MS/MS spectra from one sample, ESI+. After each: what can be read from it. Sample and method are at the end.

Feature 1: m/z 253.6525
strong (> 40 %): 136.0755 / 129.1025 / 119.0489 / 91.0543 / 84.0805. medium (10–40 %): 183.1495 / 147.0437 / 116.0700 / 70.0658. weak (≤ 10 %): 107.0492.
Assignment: Formula: undetermined. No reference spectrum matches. Observed at 3.3 min.

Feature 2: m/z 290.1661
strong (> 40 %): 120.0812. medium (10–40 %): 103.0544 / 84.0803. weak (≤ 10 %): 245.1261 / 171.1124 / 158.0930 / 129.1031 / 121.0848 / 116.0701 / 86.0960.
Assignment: Fragments with one fitting formula: 120.0812 C8H10N+, 103.0544 C8H7+, 86.0960 C5H12N+, 84.0803 C5H10N+. Formula: undetermined. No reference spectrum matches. Observed at 3.1 min.

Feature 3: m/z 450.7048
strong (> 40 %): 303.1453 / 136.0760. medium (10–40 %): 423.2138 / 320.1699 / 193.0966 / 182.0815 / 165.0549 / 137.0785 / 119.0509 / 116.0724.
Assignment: Fragments with one fitting formula: 136.0760 C8H10NO+. Formula: undetermined. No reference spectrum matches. Observed at 3.6 min.

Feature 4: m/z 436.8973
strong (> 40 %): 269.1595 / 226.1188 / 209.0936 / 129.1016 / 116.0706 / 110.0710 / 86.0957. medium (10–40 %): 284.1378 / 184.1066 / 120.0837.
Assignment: Fragments with one fitting formula: 116.0706 C5H10NO2+, 110.0710 C5H8N3+. Formula: undetermined. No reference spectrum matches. Observed at 3.6 min.

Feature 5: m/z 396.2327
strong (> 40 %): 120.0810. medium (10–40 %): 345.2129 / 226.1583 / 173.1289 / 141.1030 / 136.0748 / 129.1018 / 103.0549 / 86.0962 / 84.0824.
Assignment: Fragments with one fitting formula: 129.1018 C6H13N2O+, 120.0810 C8H10N+, 86.0962 C5H12N+. Formula: undetermined. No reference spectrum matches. Observed at 3.7 min.

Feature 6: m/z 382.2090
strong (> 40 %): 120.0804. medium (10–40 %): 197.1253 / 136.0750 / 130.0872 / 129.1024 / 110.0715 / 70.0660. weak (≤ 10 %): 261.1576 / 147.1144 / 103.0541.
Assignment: Fragments with one fitting formula: 129.1024 C6H13N2O+, 120.0804 C8H10N+, 110.0715 C5H8N3+, 103.0541 C8H7+. Formula: undetermined. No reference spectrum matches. Observed at 3.2 min.

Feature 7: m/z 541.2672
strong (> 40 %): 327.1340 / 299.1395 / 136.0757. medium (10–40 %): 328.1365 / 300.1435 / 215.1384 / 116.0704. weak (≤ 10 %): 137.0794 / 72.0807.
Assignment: Fragments with one fitting formula: 136.0757 C8H10NO+, 116.0704 C5H10NO2+. Formula: undetermined. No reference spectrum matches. Observed at 3.7 min.

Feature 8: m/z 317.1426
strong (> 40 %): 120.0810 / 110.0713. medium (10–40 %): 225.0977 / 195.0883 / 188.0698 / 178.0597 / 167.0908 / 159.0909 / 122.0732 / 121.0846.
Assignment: Fragments with one fitting formula: 120.0810 C8H10N+, 110.0713 C5H8N3+. Formula: undetermined. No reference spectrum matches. Observed at 3.5 min.

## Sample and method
Source given for the study: food metagenome
Mass spectrometer: maXis
Method: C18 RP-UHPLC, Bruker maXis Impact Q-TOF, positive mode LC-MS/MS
Extract: ethanol
Material: food and beverage
Title: Global Foodomics dataset 3500
